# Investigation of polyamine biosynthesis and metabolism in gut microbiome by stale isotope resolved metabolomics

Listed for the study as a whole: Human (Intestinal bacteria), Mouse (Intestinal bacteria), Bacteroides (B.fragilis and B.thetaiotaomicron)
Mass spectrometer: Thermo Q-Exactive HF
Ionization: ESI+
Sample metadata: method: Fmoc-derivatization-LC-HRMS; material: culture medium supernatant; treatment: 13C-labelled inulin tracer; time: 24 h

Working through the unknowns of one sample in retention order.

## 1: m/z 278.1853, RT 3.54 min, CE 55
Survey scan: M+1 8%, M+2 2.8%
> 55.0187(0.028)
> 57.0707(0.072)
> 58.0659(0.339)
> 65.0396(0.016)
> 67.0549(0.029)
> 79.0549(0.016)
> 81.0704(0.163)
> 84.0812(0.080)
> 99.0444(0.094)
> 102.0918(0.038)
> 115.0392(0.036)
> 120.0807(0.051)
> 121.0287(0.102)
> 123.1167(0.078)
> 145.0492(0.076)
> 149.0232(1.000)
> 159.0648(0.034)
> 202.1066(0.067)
By mass alone: 123.1167 C9H15+, 120.0807 C8H10N+, 99.0444 C5H7O2+, 84.0812 C5H10N+, 81.0704 C6H9+. No formula scored well. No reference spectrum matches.

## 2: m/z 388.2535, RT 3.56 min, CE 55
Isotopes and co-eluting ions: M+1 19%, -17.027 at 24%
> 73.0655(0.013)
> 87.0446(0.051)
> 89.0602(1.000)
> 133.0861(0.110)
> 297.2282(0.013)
Likely Octaethylene glycol, OCCOCCOCCOCCOCCOCCOCCOCCO (C16H34O9, [M+NH4]+). Likely class: Organooxygen compounds.
Peak assignments: 87.0446 C4H7O2+; 89.0602 C4H9O2+ (piece *CCOCCO); 133.0861 C6H13O3+ (piece *CCOCCOCCO)
Chance of each structure for C16H34O9 [M+NH4]+: Octaethylene glycol, OCCOCCOCCOCCOCCOCCOCCOCCO (0.90); something else (0.10)

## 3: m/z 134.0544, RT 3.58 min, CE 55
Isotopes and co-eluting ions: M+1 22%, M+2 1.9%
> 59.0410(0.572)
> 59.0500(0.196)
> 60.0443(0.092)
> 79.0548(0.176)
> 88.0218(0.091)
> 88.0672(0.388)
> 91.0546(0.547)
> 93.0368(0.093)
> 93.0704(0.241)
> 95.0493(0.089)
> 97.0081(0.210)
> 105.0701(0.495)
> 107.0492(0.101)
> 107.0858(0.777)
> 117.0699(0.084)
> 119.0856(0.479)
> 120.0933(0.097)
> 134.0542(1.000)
No formula scored well. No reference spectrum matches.

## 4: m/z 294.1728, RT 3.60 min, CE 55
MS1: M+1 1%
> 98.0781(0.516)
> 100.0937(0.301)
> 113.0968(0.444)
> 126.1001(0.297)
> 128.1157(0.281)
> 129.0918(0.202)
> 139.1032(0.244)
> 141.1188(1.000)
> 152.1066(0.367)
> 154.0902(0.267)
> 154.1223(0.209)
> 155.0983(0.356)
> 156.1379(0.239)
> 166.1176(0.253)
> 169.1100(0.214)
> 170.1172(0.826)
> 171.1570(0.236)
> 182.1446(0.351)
No formula scored well. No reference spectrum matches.

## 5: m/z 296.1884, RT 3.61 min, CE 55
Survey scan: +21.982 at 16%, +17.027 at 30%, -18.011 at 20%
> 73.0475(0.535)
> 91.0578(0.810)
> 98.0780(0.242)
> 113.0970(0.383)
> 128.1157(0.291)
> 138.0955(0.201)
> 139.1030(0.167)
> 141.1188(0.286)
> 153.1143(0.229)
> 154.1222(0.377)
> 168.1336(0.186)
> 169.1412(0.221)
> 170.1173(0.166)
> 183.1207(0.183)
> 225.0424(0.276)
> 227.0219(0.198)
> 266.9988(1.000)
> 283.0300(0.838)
No formula scored well. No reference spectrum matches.

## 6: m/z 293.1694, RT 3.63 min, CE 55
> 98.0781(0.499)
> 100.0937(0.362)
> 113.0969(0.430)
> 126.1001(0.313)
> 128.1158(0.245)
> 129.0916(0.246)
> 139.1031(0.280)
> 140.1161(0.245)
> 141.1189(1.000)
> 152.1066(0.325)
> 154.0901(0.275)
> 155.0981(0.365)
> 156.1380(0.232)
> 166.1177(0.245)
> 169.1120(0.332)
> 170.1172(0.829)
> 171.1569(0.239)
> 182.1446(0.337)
By mass alone: 129.0916 C7H13O2+. No formula scored well. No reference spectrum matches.

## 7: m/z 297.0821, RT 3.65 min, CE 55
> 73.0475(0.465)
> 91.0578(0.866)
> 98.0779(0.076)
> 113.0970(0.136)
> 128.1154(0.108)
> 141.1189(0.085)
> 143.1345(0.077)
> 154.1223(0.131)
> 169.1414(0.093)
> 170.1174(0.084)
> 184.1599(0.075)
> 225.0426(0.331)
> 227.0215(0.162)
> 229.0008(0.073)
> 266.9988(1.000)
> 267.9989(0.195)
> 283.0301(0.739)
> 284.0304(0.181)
Likely siloxane background ion.

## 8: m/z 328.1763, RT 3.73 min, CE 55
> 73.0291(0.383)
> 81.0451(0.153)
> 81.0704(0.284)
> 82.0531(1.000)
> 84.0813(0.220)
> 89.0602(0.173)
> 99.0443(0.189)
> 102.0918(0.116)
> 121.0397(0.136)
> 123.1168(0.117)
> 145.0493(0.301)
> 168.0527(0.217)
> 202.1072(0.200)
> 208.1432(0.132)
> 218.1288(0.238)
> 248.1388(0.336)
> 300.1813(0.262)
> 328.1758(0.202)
By mass alone: 123.1168 C9H15+, 102.0918 C5H12NO+, 99.0443 C5H7O2+, 89.0602 C4H9O2+, 84.0813 C5H10N+, 81.0704 C6H9+, 81.0451 C4H5N2+. No formula scored well. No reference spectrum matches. The spectrum may be mixed.

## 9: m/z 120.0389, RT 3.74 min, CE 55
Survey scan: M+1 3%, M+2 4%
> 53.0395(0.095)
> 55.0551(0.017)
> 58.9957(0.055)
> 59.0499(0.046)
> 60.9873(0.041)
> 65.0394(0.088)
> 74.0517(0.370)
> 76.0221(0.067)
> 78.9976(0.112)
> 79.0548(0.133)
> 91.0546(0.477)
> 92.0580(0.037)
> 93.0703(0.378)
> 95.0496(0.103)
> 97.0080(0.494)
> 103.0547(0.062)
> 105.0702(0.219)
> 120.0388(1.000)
No formula scored well. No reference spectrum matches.

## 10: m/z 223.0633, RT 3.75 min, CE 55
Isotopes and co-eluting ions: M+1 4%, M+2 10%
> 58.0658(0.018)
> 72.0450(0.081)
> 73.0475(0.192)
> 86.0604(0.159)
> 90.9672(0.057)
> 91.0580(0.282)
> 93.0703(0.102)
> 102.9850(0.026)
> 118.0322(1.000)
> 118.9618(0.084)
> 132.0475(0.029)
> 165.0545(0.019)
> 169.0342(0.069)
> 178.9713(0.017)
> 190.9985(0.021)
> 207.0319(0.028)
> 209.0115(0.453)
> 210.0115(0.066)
By mass alone: 93.0703 C7H9+. No formula scored well. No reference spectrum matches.

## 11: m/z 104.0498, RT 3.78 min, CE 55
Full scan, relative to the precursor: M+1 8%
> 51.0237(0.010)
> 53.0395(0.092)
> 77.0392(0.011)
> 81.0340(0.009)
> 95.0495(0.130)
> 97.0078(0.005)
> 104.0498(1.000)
The ion is C7H6N+.

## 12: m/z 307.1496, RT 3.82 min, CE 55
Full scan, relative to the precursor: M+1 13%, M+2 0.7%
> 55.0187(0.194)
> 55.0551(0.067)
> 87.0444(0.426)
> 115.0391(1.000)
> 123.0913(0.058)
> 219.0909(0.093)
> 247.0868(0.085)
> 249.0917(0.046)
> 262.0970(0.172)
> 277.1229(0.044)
By mass alone: 115.0391 C5H7O3+, 87.0444 C4H7O2+. No formula scored well. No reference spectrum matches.

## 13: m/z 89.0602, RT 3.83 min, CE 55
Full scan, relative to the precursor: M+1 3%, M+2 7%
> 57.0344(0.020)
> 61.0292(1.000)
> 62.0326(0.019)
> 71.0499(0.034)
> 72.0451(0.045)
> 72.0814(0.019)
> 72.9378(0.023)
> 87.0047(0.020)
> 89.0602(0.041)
C4H9O2+; most likely C4H8O2 as [M+H]+. No structure assigned.
Peak assignments: 61.0292 C2H5O2+ (loss of C2H4); 89.0602 C4H9O2+ precursor
Chance of each structure for C4H8O2 [M+H]+: Ethyl acetate, CCOC(C)=O (0.41); 2-methoxy-3-methyloxirane, COC1OC1C (0.05); 2-methyloxetan-2-ol, CC1(O)CCO1 (0.04); something else (0.50)

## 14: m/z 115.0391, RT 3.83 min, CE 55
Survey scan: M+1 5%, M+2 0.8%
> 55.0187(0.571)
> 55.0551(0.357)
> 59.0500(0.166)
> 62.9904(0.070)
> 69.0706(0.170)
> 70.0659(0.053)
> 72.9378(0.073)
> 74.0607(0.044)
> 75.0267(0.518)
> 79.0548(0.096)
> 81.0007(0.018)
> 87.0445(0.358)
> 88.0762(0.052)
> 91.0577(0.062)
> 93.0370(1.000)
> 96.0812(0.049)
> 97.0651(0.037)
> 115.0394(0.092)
Tentative composition C5H7O3+. The call may need more than this one scan.

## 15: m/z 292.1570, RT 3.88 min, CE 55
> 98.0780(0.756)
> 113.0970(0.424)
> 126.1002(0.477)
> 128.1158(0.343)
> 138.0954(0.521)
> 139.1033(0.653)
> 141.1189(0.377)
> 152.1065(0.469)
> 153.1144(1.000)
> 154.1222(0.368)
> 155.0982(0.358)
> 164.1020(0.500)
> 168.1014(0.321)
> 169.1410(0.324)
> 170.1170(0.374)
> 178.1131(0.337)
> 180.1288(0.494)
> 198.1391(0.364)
No formula scored well. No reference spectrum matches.

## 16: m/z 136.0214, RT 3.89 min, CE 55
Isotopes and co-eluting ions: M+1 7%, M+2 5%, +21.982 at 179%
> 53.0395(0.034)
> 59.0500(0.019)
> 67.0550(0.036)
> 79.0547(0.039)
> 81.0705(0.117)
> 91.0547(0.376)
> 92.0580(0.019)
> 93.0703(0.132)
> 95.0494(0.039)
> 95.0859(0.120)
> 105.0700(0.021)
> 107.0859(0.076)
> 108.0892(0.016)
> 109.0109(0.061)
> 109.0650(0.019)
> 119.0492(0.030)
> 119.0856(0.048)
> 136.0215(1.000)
Tentative composition C7H6NS+.

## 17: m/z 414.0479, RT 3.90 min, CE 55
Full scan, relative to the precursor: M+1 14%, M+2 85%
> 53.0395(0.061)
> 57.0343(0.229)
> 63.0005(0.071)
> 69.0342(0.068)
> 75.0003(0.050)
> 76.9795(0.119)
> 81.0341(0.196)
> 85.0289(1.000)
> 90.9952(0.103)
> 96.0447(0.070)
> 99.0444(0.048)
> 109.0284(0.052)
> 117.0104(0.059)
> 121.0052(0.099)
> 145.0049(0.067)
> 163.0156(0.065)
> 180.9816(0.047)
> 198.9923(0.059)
[M+NH4]+ of C12H19Cl3O8; probably Sucralose, OCC1OC(OC2(CCl)OC(CCl)C(O)C2O)C(O)C(O)C1Cl or a near isomer. Likely class: Organooxygen compounds.
Peak assignments: 53.0395 C4H5+; 57.0343 C3H5O+; 63.0005 C2H4Cl+; 69.0342 C4H5O+; 75.0003 C3H4Cl+; 76.9795 C2H2ClO+; 81.0341 C5H5O+; 85.0289 C4H5O2+; 90.9952 C3H4ClO+; 99.0444 C5H7O2+; 109.0284 C6H5O2+; 117.0104 C5H6ClO+; 121.0052 C4H6ClO2+; 145.0049 C6H6ClO2+; 163.0156 C6H8ClO3+; 180.9816 C6H7Cl2O2+; 198.9923 C6H9Cl2O3+
Chance of each structure for C12H19Cl3O8 [M+NH4]+: OCC1OC(CCl)(OC2OC(CCl)C(Cl)C(O)C2O)C(O)C1O (0.07); Sucralose, OCC1OC(OC2(CCl)OC(CCl)C(O)C2O)C(O)C(O)C1Cl (0.05); OC1C(CCl)OC(OC2(CCl)OC(CCl)C(O)C2O)C(O)C1O (0.04); something else (0.84)

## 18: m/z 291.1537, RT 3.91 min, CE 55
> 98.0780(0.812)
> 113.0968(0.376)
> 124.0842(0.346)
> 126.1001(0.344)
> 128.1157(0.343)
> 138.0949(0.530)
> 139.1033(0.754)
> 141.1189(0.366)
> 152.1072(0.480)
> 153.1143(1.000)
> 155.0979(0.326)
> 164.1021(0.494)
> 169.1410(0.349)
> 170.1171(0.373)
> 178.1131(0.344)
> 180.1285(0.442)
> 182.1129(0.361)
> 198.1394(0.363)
By mass alone: 152.1072 C9H14NO+. No formula scored well. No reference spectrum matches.

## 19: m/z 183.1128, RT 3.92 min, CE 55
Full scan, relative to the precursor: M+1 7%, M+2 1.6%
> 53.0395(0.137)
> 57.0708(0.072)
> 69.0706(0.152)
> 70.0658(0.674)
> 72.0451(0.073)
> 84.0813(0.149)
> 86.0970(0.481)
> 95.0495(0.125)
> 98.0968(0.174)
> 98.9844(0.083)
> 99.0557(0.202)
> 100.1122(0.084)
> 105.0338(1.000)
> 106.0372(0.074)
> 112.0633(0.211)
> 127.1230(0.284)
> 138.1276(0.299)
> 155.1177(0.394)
C9H15N2O2+; most likely C9H14N2O2 as [M+H]+. No structure assigned.
Peak assignments: 53.0395 C4H5+ (loss of C5H10N2O2); 57.0708 C4H9+ (loss of C5H6N2O2); 69.0706 C5H9+ (loss of C4H6N2O2); 70.0658 C4H8N+ (loss of C5H7NO2); 72.0451 C3H6NO+ (loss of C6H9NO); 84.0813 C5H10N+ (loss of C4H5NO2); 86.0970 C5H12N+ (loss of C4H3NO2); 95.0495 C6H7O+ (loss of C3H8N2O); 98.0968 C6H12N+ (loss of C3H3NO2); 99.0557 C4H7N2O+ (loss of C5H8O); 100.1122 C6H14N+ (loss of C3HNO2); 105.0338 C7H5O+ (loss of C2H10N2O); 127.1230 C7H15N2+ (loss of C2O2); 155.1177 C8H15N2O+ (loss of CO)

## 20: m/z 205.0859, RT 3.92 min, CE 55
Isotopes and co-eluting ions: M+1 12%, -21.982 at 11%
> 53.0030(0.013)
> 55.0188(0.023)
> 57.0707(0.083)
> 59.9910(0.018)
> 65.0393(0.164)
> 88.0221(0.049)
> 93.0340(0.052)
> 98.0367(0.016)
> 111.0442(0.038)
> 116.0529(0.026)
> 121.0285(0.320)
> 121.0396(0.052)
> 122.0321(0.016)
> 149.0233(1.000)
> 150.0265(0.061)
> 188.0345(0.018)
[M+H-H2O]+ of C12H14O4; probably Monobutyl phthalate, CCCCOC(=O)c1ccccc1C(=O)O or a near isomer. Likely class: Benzene and substituted derivatives.
Peak assignments: 57.0707 C4H9+ (loss of C8H4O3); 65.0393 C5H5+ (loss of C7H8O3); 93.0340 C6H5O+ (loss of C6H8O2); 121.0285 C7H5O2+ (loss of C5H8O); 149.0233 C8H5O3+ (loss of C4H8)
Chance of each structure for C12H14O4 [M+H-H2O]+: Monobutyl phthalate, CCCCOC(=O)c1ccccc1C(=O)O (0.35); something else (0.65)

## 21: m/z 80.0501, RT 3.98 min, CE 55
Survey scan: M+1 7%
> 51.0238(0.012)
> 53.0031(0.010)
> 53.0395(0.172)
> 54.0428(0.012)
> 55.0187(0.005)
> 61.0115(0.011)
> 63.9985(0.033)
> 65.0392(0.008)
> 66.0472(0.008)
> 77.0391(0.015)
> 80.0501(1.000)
Mass differences fit HCN to 53.0395. No formula scored well. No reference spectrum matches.

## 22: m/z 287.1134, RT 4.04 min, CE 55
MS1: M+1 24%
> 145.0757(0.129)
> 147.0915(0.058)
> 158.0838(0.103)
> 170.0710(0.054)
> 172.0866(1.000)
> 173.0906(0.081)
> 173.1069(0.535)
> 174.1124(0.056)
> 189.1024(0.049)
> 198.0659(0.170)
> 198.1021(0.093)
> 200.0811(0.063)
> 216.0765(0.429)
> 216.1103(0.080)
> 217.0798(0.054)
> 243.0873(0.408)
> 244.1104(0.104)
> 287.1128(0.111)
Likely 10-(2-hydroxyethyl)-7,8-dimethylbenzo[g]pteridine-2,4-dione, Cc1cc2nc3c(=O)[nH]c(=O)nc-3n(CCO)c2cc1C (C14H14N4O3, [M+H]+). Likely class: Pteridines and derivatives.
Peak assignments: 145.0757 C9H9N2+ (loss of C5H6N2O3); 147.0915 C9H11N2+ (loss of C5H4N2O3); 158.0838 C10H10N2+•; 170.0710 C10H8N3+ (loss of C4H7NO3); 172.0866 C10H10N3+ (loss of C4H5NO3); 173.1069 C11H13N2+ (loss of C3H2N2O3); 189.1024 C11H13N2O+ (loss of C3H2N2O2); 198.0659 C11H8N3O+ (loss of C3H7NO2); 198.1021 C12H12N3+ (loss of C2H3NO3); 216.0765 C11H10N3O2+ (loss of C3H5NO); 243.0873 C12H11N4O2+ (loss of C2H4O); 287.1128 C14H15N4O3+ precursor
Chance of each structure for C14H14N4O3 [M+H]+: 10-(2-hydroxyethyl)-7,8-dimethylbenzo[g]pteridine-2,4-dione, Cc1cc2nc3c(=O)[nH]c(=O)nc-3n(CCO)c2cc1C (0.77); something else (0.23)

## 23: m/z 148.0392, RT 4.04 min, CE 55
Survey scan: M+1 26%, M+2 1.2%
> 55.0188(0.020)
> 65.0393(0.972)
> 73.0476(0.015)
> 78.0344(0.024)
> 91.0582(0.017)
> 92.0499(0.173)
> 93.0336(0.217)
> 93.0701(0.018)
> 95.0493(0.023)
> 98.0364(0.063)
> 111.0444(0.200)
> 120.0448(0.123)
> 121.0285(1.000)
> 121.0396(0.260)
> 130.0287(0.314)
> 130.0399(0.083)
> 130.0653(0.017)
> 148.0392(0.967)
Mass differences fit H2O to 130.0287, HCN to 121.0285, CO to 120.0448. By mass alone: 111.0444 C6H7O2+, 93.0336 C6H5O+, 92.0499 C6H6N+. No formula scored well. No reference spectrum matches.

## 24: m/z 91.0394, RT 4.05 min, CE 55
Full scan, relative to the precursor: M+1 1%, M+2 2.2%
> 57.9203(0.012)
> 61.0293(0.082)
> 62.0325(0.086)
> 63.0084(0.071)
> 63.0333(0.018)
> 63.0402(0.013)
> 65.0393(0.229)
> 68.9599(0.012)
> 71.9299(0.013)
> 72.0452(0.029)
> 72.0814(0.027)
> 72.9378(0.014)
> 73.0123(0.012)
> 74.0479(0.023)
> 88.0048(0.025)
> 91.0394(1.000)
Mass differences fit C2H4 to 63.0084, CH2O to 61.0293. No formula scored well. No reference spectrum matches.

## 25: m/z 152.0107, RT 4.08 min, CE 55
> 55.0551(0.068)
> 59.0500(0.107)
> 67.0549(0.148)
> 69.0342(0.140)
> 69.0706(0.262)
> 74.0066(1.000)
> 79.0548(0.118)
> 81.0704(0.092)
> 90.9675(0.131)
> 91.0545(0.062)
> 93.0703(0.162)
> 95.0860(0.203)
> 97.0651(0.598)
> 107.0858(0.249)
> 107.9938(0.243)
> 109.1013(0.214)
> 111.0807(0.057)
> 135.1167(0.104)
No formula scored well. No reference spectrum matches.
